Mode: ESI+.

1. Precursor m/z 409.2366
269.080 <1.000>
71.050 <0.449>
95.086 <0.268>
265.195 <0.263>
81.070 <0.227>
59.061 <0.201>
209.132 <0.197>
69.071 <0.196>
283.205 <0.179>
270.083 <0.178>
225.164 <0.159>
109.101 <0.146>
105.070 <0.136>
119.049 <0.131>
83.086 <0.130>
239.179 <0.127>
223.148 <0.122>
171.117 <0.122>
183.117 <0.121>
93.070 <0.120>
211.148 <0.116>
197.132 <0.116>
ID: Low-mass fragments fit 171.117 C13H15+, 109.101 C8H13+, 105.070 C8H9+, 93.070 C7H9+. Eluted at 52.1 min.

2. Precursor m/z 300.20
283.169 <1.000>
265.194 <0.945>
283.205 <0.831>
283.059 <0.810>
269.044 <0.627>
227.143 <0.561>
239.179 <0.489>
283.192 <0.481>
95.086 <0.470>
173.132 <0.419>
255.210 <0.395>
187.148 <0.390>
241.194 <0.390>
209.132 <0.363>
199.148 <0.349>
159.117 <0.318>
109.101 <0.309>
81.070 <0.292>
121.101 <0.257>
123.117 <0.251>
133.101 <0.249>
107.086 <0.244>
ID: Probably not a sample metabolite as such: calcium adduct ion, CaC16H31NNa+. Eluted at 52.1 min.

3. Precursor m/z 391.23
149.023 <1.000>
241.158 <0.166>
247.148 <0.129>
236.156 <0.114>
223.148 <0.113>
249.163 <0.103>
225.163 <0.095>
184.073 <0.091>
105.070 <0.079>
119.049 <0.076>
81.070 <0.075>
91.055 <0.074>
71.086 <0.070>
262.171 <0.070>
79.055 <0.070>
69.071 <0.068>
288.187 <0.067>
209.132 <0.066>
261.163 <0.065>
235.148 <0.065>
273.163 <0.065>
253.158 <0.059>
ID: Low-mass fragments fit 105.070 C8H9+. Eluted at 51.9 min.

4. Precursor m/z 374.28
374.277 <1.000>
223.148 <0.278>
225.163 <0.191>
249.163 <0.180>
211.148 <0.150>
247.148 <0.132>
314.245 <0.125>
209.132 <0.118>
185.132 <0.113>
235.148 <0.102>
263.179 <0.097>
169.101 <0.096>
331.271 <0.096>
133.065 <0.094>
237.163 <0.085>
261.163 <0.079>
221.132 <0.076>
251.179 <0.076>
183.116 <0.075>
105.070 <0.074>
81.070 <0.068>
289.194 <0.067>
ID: Low-mass fragments fit 169.101 C13H13+, 105.070 C8H9+. Eluted at 52.0 min.

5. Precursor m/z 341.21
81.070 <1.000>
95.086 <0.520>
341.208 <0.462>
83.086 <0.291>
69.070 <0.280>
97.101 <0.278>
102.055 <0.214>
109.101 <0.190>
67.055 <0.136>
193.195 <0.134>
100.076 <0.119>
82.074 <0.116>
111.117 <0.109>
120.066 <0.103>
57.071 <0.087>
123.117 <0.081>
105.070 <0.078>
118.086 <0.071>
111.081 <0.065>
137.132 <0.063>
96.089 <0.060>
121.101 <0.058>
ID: Low-mass fragments fit 137.132 C10H17+, 123.117 C9H15+, 121.101 C9H13+, 120.066 C4H10NO3+, 118.086 C5H12NO2+, 111.117 C8H15+, 111.081 C7H11O+, 109.101 C8H13+, 105.070 C8H9+, 102.055 C4H8NO2+, 100.076 C5H10NO+, 97.101 C7H13+, 95.086 C7H11+. Eluted at 52.2 min.

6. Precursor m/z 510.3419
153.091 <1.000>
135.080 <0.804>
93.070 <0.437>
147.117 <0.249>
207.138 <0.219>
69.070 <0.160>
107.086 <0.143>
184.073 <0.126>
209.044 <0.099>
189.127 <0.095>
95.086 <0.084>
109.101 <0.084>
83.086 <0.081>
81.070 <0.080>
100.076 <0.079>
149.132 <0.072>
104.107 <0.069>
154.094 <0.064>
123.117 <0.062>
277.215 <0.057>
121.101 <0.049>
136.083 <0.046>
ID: Low-mass fragments fit 153.091 C9H13O2+, 149.132 C11H17+, 147.117 C11H15+, 135.080 C9H11O+, 123.117 C9H15+, 109.101 C8H13+, 107.086 C8H11+, 104.107 C5H14NO+, 100.076 C5H10NO+, 95.086 C7H11+, 93.070 C7H9+. Eluted at 51.9 min.

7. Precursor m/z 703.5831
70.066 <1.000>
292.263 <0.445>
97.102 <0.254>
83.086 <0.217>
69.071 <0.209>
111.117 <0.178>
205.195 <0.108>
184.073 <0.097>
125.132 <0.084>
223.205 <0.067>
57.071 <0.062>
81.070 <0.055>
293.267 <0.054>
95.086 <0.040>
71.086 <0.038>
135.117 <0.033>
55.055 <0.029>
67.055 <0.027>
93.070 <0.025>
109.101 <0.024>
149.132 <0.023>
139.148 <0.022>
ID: Low-mass fragments fit 125.132 C9H17+, 111.117 C8H15+, 97.102 C7H13+. Eluted at 52.0 min.

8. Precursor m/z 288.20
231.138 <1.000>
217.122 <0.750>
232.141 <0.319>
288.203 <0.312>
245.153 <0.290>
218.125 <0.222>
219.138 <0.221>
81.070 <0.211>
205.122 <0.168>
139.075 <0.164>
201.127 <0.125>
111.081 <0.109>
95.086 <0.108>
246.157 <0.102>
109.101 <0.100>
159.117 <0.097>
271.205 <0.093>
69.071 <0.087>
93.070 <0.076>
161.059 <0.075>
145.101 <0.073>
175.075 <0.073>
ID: Low-mass fragments fit 111.081 C7H11O+, 109.101 C8H13+, 95.086 C7H11+. Eluted at 52.0 min.

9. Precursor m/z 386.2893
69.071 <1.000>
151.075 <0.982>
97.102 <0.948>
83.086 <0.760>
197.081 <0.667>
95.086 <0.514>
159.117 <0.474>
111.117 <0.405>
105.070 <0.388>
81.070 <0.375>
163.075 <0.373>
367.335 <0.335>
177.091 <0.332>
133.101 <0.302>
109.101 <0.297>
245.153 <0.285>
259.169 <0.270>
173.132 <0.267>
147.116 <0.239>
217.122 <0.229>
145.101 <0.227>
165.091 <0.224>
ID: Low-mass fragments fit 173.132 C13H17+, 165.091 C10H13O2+, 159.117 C12H15+, 151.075 C9H11O2+, 147.116 C11H15+, 145.101 C11H13+, 133.101 C10H13+, 111.117 C8H15+, 109.101 C8H13+, 105.070 C8H9+, 97.102 C7H13+, 95.086 C7H11+. Eluted at 52.1 min.

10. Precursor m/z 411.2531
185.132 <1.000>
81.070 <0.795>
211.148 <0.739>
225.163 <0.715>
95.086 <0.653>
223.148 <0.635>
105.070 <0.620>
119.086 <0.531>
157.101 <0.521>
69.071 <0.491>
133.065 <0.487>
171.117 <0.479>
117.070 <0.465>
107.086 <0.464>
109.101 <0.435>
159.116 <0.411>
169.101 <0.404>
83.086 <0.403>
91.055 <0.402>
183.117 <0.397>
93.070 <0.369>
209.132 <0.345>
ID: Low-mass fragments fit 171.117 C13H15+, 169.101 C13H13+, 159.116 C12H15+, 157.101 C12H13+, 119.086 C9H11+, 117.070 C9H9+, 109.101 C8H13+, 107.086 C8H11+, 105.070 C8H9+, 95.086 C7H11+, 93.070 C7H9+. Eluted at 51.8 min.

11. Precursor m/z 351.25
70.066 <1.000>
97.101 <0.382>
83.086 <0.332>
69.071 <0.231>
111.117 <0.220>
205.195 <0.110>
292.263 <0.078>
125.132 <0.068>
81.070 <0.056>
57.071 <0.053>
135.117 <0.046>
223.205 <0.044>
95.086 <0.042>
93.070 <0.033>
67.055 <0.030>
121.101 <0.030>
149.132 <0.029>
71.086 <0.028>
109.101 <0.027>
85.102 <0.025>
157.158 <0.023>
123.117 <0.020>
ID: Low-mass fragments fit 125.132 C9H17+, 111.117 C8H15+, 97.101 C7H13+. Eluted at 52.0 min.

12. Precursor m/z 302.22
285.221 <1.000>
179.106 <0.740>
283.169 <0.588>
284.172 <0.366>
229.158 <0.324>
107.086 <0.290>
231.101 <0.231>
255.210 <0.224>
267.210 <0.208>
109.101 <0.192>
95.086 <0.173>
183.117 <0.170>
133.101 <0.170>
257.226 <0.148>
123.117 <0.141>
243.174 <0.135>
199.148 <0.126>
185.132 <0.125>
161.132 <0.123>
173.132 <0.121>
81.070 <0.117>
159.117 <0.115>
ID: Low-mass fragments fit 161.132 C12H17+, 133.101 C10H13+, 123.117 C9H15+, 109.101 C8H13+, 107.086 C8H11+, 95.086 C7H11+. Eluted at 51.8 min.

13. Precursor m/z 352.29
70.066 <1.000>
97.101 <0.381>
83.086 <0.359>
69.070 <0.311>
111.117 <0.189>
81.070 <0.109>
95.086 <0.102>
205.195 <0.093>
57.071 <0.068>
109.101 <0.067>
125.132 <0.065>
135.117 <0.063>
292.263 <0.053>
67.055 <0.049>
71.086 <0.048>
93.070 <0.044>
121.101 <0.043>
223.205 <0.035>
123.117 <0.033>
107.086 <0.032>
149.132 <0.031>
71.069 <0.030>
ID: Low-mass fragments fit 135.117 C10H15+, 125.132 C9H17+, 111.117 C8H15+, 109.101 C8H13+, 97.101 C7H13+, 95.086 C7H11+. Eluted at 51.8 min.

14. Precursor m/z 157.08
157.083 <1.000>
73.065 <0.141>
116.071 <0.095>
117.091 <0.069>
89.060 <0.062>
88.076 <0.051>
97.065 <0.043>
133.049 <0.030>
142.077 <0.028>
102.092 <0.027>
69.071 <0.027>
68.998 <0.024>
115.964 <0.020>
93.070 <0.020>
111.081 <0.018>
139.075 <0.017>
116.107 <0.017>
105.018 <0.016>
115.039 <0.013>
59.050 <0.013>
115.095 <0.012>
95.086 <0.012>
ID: Low-mass fragments fit 95.086 C7H11+, 93.070 C7H9+. Eluted at 51.8 min.

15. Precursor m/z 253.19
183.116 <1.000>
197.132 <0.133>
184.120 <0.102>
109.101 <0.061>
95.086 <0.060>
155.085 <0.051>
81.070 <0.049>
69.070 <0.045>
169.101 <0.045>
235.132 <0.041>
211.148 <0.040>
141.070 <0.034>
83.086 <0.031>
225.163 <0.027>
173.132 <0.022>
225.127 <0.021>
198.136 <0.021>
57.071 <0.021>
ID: Low-mass fragments fit 109.101 C8H13+, 95.086 C7H11+. Eluted at 52.0 min.

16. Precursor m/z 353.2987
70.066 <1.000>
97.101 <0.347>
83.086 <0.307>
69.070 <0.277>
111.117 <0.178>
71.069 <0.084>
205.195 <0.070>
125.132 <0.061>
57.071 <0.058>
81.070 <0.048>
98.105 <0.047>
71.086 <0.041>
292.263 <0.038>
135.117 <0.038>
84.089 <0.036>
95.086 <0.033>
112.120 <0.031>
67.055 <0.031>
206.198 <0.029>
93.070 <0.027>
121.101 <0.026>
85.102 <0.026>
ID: Low-mass fragments fit 125.132 C9H17+, 111.117 C8H15+, 97.101 C7H13+. Eluted at 52.0 min.

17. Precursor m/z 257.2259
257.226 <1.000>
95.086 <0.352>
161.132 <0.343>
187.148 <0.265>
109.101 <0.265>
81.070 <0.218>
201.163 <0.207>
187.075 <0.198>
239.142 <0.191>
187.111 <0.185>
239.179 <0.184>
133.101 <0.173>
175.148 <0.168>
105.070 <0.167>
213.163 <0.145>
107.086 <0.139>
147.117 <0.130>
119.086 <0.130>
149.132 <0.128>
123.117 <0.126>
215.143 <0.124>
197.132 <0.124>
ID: Low-mass fragments fit 161.132 C12H17+, 149.132 C11H17+, 147.117 C11H15+, 133.101 C10H13+, 123.117 C9H15+, 119.086 C9H11+, 109.101 C8H13+, 107.086 C8H11+, 105.070 C8H9+, 95.086 C7H11+. Eluted at 51.9 min.

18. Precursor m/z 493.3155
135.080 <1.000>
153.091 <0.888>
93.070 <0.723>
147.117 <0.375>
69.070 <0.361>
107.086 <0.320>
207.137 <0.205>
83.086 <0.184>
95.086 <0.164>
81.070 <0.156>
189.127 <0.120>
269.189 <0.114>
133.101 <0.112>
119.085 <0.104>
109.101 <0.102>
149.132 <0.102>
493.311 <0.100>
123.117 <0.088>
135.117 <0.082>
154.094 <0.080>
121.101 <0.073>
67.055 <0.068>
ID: Low-mass fragments fit 149.132 C11H17+, 147.117 C11H15+, 135.117 C10H15+, 135.080 C9H11O+, 133.101 C10H13+, 123.117 C9H15+, 121.101 C9H13+, 119.085 C9H11+, 109.101 C8H13+, 107.086 C8H11+, 95.086 C7H11+, 93.070 C7H9+. Eluted at 52.0 min.

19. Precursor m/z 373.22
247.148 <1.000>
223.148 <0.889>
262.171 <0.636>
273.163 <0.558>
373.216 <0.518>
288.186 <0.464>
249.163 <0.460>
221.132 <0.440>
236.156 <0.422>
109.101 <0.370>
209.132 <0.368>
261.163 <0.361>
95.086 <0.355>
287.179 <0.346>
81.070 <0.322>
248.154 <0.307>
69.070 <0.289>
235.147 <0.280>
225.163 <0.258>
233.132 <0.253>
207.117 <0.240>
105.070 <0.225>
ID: Low-mass fragments fit 109.101 C8H13+, 105.070 C8H9+, 95.086 C7H11+. Eluted at 51.8 min.

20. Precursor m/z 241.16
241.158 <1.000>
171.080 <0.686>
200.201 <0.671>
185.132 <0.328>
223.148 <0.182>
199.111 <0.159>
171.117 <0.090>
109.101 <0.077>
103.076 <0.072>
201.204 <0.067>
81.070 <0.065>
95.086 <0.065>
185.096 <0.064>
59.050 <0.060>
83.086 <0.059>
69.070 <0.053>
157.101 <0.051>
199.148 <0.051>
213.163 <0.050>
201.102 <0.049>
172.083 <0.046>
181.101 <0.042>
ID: Low-mass fragments fit 171.117 C13H15+, 157.101 C12H13+, 109.101 C8H13+, 95.086 C7H11+. Eluted at 51.8 min.

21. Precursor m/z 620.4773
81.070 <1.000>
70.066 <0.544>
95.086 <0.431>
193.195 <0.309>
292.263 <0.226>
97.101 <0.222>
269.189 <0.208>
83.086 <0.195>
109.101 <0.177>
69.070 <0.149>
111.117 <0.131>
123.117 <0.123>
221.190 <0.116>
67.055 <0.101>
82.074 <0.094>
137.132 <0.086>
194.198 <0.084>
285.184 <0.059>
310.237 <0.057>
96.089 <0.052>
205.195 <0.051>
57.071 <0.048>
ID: Low-mass fragments fit 137.132 C10H17+, 123.117 C9H15+, 111.117 C8H15+, 109.101 C8H13+, 97.101 C7H13+, 95.086 C7H11+. Eluted at 52.1 min.

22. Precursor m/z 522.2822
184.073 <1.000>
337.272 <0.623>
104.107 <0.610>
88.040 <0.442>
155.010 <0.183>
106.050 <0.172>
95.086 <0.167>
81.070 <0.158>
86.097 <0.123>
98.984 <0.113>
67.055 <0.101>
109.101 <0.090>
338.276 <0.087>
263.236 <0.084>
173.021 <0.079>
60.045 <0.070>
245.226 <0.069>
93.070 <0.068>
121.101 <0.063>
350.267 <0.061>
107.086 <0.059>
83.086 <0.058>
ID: Low-mass fragments fit 121.101 C9H13+, 109.101 C8H13+, 107.086 C8H11+, 106.050 C3H8NO3+, 104.107 C5H14NO+, 95.086 C7H11+, 93.070 C7H9+, 83.086 C6H11+. Often a marker: 104.107 (choline); isomers are possible. Eluted at 51.9 min.

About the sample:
Organism or sample type: Aspergillus wentii
Mass spectrometer: Q Exactive
Study: FAC-MS A terreus
Tags: FAC-MS
